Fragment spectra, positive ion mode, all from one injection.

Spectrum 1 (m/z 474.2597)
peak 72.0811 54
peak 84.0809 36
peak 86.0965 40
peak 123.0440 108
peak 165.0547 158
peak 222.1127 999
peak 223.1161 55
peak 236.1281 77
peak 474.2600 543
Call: Likely Di-dihydrocaffeoyl spermidine, O=C(CCc1ccc(O)c(O)c1)NCCCCNCCCNC(=O)CCc1ccc(O)c(O)c1 (C25H35N3O6, [M+H]+). Class: Phenols. Elutes at 2.0 min.
Assigned peaks: 474.2600 precursor | 236.1281 C13H18NO3+ (piece *CCCCNC(=O)CCc1ccc(O)c(O)c1) | 222.1127 C12H16NO3+ (piece *CCCNC(=O)CCc1ccc(O)c(O)c1) | 165.0547 C9H9O3+ (piece *C(=O)CCc1ccc(O)c(O)c1) | 123.0440 C7H7O2+ (piece *Cc1ccc(O)c(O)c1) | 72.0811 C4H10N+
Possible structures for C25H35N3O6 [M+H]+ (probability): Di-dihydrocaffeoyl spermidine, O=C(CCc1ccc(O)c(O)c1)NCCCCNCCCNC(=O)CCc1ccc(O)c(O)c1, p=0.82 | NCCCCN(CCCNC(=O)CCc1ccc(O)c(O)c1)C(=O)CCc1ccc(O)c(O)c1, p=0.06 | NCCCNCCCCN(C(=O)CCc1ccc(O)c(O)c1)C(=O)CCc1ccc(O)c(O)c1, p=0.03 | NCCCN(CCCCNC(=O)CCc1ccc(O)c(O)c1)C(=O)CCc1ccc(O)c(O)c1, p=0.03 | not listed, p=0.06

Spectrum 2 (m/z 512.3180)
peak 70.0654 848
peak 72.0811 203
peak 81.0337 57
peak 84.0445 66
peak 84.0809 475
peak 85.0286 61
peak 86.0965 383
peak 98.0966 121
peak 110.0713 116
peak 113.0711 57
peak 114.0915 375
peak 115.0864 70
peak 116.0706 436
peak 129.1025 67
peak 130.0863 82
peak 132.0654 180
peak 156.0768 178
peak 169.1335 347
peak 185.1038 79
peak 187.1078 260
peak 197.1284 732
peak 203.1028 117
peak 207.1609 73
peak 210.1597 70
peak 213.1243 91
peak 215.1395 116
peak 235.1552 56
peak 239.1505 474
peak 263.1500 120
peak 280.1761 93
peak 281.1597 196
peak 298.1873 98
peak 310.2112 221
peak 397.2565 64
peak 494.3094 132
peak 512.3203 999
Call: C23H42N7O6+; most likely C23H41N7O6 as [M+H]+. No structure assigned. Class: Carboxylic acids and derivatives. Elutes at 2.0 min.
Assigned peaks: 512.3203 precursor | 494.3094 C23H40N7O5+ (H2O lost) | 298.1873 C13H24N5O3+ | 215.1395 C10H19N2O3+ | 213.1243 C10H17N2O3+ | 210.1597 C11H20N3O+ | 207.1609 C11H19N4+ | 197.1284 C10H17N2O2+ | 187.1078 C8H15N2O3+ | 185.1038 C7H13N4O2+ | 169.1335 C9H17N2O+ | 156.0768 C6H10N3O2+ | 132.0654 C5H10NO3+ | 130.0863 C6H12NO2+ | 129.1025 C6H13N2O+ | 116.0706 C5H10NO2+ | 115.0864 C5H11N2O+ | 114.0915 C6H12NO+ | 113.0711 C5H9N2O+ | 110.0713 C5H8N3+ | 98.0966 C6H12N+ | 86.0965 C5H12N+ | 85.0286 C4H5O2+ | 84.0809 C5H10N+ | 84.0445 C4H6NO+ | 81.0337 C5H5O+ | 72.0811 C4H10N+ | 70.0654 C4H8N+

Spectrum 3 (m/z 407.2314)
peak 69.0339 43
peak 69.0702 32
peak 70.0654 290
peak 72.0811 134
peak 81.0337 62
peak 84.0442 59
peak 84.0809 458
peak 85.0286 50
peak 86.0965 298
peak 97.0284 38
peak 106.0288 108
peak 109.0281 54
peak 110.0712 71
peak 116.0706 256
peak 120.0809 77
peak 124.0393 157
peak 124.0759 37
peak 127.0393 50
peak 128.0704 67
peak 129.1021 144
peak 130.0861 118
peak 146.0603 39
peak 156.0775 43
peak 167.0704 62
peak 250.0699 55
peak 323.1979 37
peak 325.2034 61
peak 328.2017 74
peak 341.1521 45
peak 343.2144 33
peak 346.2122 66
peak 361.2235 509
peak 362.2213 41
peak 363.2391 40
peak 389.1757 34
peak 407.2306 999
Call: By mass alone: 120.0809 C8H10N+, 116.0706 C5H10NO2+, 86.0965 C5H12N+, 85.0286 C4H5O2+, 84.0809 C5H10N+, 84.0442 C4H6NO+, 72.0811 C4H10N+, 70.0654 C4H8N+, 69.0702 C5H9+. Often a marker: 120.0809 (phenylalanine immonium), 86.0965 (leucine or isoleucine immonium), 84.0809 (lysine or pipecolate immonium); isomers are possible. No formula scored well. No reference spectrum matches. Elutes at 2.1 min.

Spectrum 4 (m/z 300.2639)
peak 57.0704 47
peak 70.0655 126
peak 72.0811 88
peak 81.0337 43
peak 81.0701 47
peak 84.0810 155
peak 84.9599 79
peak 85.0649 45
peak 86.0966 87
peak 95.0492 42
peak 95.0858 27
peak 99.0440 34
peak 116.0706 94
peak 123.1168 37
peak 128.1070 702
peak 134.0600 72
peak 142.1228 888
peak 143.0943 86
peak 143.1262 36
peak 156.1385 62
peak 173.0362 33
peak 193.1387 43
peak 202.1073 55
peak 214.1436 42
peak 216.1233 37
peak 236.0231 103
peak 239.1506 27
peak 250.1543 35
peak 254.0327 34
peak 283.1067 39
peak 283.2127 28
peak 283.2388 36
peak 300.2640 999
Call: Ranked ion formulas (unconfirmed): C16H34N3O2+ 0.90. The first would be C16H33N3O2 as [M+H]+. If C16H34N3O2+: assigned ions: 283.2388 C16H31N2O2+, 156.1385 C9H18NO+, 142.1228 C8H16NO+, 134.0600 C8H8NO+, 128.1070 C7H14NO+, 123.1168 C9H15+, 116.0706 C5H10NO2+, 95.0492 C6H7O+, 86.0966 C5H12N+, 85.0649 C5H9O+, 84.0810 C5H10N+, 81.0701 C6H9+, 81.0337 C5H5O+, 72.0811 C4H10N+, 70.0655 C4H8N+, 57.0704 C4H9+. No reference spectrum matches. Elutes at 2.1 min.

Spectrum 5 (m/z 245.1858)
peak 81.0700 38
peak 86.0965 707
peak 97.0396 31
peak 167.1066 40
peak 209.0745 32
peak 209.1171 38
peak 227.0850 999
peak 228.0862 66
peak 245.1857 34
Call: Composition C12H25N2O3+; not identified further. Some main peaks are unassigned, so the spectrum may be mixed. Elutes at 2.0 min.

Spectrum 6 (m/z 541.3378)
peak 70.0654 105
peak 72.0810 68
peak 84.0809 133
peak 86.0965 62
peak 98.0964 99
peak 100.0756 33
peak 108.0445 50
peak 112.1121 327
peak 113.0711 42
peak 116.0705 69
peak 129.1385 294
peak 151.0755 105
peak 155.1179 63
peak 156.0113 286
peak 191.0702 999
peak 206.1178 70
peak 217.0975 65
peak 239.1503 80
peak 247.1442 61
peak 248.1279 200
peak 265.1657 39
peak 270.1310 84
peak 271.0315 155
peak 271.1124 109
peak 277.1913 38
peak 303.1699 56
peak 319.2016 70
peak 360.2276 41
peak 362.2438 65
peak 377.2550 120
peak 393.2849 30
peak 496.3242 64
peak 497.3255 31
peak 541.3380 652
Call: C30H45N4O5+; most likely C30H44N4O5 as [M+H]+. No structure assigned. Elutes at 2.1 min.
Assigned peaks: 541.3380 precursor | 377.2550 C20H33N4O3+ | 362.2438 C20H32N3O3+ | 360.2276 C20H30N3O3+ | 319.2016 C18H27N2O3+ | 303.1699 C17H23N2O3+ | 271.1124 C20H15O+ | 248.1279 C14H18NO3+ | 247.1442 C14H19N2O2+ | 239.1503 C11H19N4O2+ | 217.0975 C12H13N2O2+ | 206.1178 C12H16NO2+ | 191.0702 C11H11O3+ | 155.1179 C8H15N2O+ | 151.0755 C9H11O2+ | 129.1385 C7H17N2+ | 116.0705 C5H10NO2+ | 113.0711 C5H9N2O+ | 112.1121 C7H14N+ | 108.0445 C6H6NO+ | 98.0964 C6H12N+ | 86.0965 C5H12N+ | 84.0809 C5H10N+ | 72.0810 C4H10N+ | 70.0654 C4H8N+

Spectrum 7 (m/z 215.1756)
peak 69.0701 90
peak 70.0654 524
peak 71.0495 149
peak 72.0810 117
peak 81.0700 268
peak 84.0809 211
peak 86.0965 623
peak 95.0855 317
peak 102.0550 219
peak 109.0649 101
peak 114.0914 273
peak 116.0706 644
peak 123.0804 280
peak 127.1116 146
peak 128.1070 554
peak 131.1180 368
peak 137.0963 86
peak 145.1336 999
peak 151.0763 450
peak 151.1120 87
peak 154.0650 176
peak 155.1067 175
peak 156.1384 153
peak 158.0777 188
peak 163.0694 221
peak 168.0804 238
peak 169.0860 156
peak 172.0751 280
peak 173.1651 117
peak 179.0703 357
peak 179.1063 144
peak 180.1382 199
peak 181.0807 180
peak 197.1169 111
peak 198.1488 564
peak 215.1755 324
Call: C11H23N2O2+; most likely C11H22N2O2 as [M+H]+. No structure assigned. This scan alone may not settle the call. Elutes at 2.0 min.
Assigned peaks: 215.1755 precursor | 198.1488 C11H20NO2+ (NH3 lost) | 180.1382 C11H18NO+ (H2O + NH3 lost) | 173.1651 C9H21N2O+ (C2H2O lost) | 156.1384 C9H18NO+ (C2H5NO lost) | 155.1067 C9H15O2+ (C2H8N2 lost) | 151.1120 C10H15O+ (CH8N2O lost) | 145.1336 C7H17N2O+ (C4H6O lost) | 137.0963 C9H13O+ (C2H10N2O lost) | 131.1180 C6H15N2O+ (C5H8O lost) | 128.1070 C7H14NO+ (C4H9NO lost) | 127.1116 C8H15O+ (C3H8N2O lost) | 123.0804 C8H11O+ (C3H12N2O lost) | 116.0706 C5H10NO2+ (C6H13N lost) | 114.0914 C6H12NO+ | 109.0649 C7H9O+ | 102.0550 C4H8NO2+ | 95.0855 C7H11+ | 86.0965 C5H12N+ | 84.0809 C5H10N+ | 81.0700 C6H9+ | 72.0810 C4H10N+ | 71.0495 C4H7O+ | 70.0654 C4H8N+ | 69.0701 C5H9+
Possible structures for C11H22N2O2 [M+H]+ (probability): CCCC(=O)NCCCCCNC(C)=O (in silico), p=0.10 | CC(=O)NCCCCCNC(=O)C(C)C (in silico), p=0.03 | not listed, p=0.87

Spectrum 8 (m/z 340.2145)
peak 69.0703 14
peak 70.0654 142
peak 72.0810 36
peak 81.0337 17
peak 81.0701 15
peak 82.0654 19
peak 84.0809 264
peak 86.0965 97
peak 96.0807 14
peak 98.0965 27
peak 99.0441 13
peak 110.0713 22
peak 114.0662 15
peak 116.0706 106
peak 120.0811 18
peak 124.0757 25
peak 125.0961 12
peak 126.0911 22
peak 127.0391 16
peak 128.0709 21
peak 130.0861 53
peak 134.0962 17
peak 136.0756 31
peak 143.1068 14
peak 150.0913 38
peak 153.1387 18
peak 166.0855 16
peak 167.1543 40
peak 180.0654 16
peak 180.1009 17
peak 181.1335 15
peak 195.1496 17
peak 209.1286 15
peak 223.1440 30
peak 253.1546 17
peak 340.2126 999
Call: By mass alone: 167.1543 C10H19N2+, 153.1387 C9H17N2+, 134.0962 C9H12N+, 120.0811 C8H10N+, 116.0706 C5H10NO2+, 98.0965 C6H12N+, 96.0807 C6H10N+, 86.0965 C5H12N+, 84.0809 C5H10N+, 82.0654 C5H8N+, 81.0701 C6H9+, 72.0810 C4H10N+, 70.0654 C4H8N+, 69.0703 C5H9+. Often a marker: 86.0965 (leucine or isoleucine immonium), 84.0809 (lysine or pipecolate immonium), 70.0654 (proline immonium); isomers are possible. Ranked ion formulas (unconfirmed): C15H34NO5S+ 0.18; C17H31N3O2P+ 0.11. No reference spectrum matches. Elutes at 2.1 min.

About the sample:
Organism: Homo sapiens
Acquired on: Q Exactive
Preparation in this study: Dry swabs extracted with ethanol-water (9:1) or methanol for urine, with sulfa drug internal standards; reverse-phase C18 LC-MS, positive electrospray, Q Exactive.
Sample: clinical group: healthy; material: feces; extract: ethanol-water (9:1); method: C18 positive ESI, Q Exactive
Study: Amerindians UrbanizationGradient
